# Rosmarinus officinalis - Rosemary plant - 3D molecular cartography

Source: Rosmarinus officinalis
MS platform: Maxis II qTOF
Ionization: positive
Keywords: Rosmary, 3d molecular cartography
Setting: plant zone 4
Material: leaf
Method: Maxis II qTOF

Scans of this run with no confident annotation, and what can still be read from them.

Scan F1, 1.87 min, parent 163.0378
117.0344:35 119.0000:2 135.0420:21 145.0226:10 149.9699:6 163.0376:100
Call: The ion is C9H7O3+.

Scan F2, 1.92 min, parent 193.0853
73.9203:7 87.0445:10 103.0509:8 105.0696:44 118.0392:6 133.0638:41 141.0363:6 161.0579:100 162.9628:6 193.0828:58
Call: Neutral losses: CH4O to 161.0579, C2H4O2 to 133.0638. Fragments with one fitting formula: 105.0696 C8H9+, 87.0445 C4H7O2+. Formula: undetermined. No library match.

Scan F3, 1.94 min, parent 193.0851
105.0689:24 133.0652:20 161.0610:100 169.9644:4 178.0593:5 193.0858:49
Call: The ion is C11H13O3+. A better scan would help confirm this.

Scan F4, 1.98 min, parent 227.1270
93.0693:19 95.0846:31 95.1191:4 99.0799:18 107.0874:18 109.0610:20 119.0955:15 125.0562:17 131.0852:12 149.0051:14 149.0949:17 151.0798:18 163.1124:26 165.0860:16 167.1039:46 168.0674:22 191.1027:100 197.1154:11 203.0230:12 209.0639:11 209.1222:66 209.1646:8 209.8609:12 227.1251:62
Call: Neutral losses: CH2O to 197.1154, C5H8O4 to 95.0846. Fragments with one fitting formula: 163.1124 C11H15O+. Formula: undetermined. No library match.

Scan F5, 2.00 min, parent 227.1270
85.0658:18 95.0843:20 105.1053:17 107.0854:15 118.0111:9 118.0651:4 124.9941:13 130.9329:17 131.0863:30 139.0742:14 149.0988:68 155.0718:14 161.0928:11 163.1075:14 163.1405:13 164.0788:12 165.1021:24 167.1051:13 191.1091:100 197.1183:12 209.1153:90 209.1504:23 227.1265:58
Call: The ion is C12H19O4+.

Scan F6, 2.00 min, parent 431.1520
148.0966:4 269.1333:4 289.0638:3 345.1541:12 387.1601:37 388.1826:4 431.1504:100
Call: Neutral losses: CO2 to 387.1601. Fragments with one fitting formula: 148.0966 C6H14NO3+. Formula: undetermined. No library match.

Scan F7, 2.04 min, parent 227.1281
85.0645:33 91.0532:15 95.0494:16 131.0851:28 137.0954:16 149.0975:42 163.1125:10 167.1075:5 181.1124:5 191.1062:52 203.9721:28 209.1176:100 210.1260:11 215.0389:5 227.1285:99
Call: [M+H]+ of C12H18O4; a weak lead is 12-hydroxyjasmonic acid, O=C(O)CC1CCC(=O)C1CC=CCCO or something close to it. Confidence 0.68.
Assigned peaks: 85.0645 C5H9O+ (loss of C7H10O3) | 91.0532 C7H7+ (loss of C5H12O4) | 95.0494 C6H7O+ (loss of C6H12O3) | 131.0851 C10H11+ (loss of C2H8O4) | 137.0954 C9H13O+ (loss of C3H6O3) | 163.1125 C11H15O+ (loss of CH2O2 + H2O) | 167.1075 C10H15O2+ (loss of C2H4O2) | 191.1062 C12H15O2+ (loss of 2 H2O) | 209.1176 C12H17O3+ (loss of H2O) | 227.1285 C12H19O4+ precursor
Chance of each structure for C12H18O4 [M+H]+: 12-hydroxyjasmonic acid, O=C(O)CC1CCC(=O)C1CC=CCCO, p=22% | 4'-hydroxyjasmonic acid, CC(O)C=CCC1C(=O)CCC1CC(=O)O, p=3% | not listed, p=75%

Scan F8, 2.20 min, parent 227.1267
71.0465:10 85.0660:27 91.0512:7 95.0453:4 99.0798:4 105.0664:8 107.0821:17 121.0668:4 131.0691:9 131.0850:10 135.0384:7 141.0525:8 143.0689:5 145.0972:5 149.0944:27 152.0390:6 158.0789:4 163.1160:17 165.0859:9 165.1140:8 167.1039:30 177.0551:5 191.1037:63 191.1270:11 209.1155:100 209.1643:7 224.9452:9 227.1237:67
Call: Neutral losses: H2O to 209.1155. Formula: undetermined. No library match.

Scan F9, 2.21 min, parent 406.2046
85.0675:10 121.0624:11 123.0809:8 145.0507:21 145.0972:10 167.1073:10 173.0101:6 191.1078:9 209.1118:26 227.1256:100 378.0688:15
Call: The ion is C18H32NO9+.

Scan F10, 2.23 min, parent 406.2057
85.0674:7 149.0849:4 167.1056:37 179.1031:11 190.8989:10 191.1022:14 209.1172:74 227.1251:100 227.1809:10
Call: Tentative composition C18H32NO9+. A better scan would help confirm this. Much of the strong signal is not assigned to this ion.

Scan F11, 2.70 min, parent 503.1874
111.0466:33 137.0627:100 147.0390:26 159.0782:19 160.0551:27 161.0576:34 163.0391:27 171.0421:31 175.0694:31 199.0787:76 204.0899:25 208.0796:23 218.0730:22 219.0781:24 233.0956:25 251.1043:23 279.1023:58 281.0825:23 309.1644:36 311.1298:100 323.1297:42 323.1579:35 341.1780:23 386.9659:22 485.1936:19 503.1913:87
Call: The ion is C26H31O10+. A better scan would help confirm this. Much of the strong signal is not assigned to this ion.

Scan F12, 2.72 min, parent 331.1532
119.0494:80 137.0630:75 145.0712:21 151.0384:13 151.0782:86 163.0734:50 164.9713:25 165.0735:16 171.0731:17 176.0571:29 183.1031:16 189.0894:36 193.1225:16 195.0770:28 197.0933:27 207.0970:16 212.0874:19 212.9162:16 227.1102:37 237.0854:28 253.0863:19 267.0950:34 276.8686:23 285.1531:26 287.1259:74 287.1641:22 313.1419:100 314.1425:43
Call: C19H23O5+; most likely C19H22O5 as [M+H]+. No structure assigned. Much of the strong signal is not assigned to this ion.

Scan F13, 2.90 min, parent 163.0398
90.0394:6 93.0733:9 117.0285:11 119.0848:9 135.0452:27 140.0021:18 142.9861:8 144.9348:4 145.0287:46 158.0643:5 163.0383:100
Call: The ion is C9H7O3+.

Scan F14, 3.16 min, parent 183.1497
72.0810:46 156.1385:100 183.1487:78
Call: Tentative composition C10H19N2O+. Confidence 0.59.
Assigned peaks: 72.0810 C4H10N+ (loss of C6H9NO) | 156.1385 C9H18NO+ (loss of HCN) | 183.1487 C10H19N2O+ precursor

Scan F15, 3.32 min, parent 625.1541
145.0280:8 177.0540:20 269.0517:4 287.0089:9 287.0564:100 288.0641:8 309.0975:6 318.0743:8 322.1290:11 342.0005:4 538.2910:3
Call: [M+H]+ of C31H28O14; a weak lead is COc1cc(C=CC(=O)OCC2OC(Oc3cc(O)c4c(=O)cc(-c5ccc(O)c(O)c5)oc4c3)C(O)C(O)C2O)ccc1O or something close to it. Class: Flavonoids. Confidence 0.52.
Assigned peaks: 145.0280 C9H5O2+ | 177.0540 C10H9O3+ | 287.0564 C15H11O6+ | 309.0975 C15H17O7+
Chance of each structure for C31H28O14 [M+H]+: COc1cc(C=CC(=O)OCC2OC(Oc3cc(O)c4c(=O)cc(-c5ccc(O)c(O)c5)oc4c3)C(O)C(O)C2O)ccc1O, p=10% | not listed, p=90%
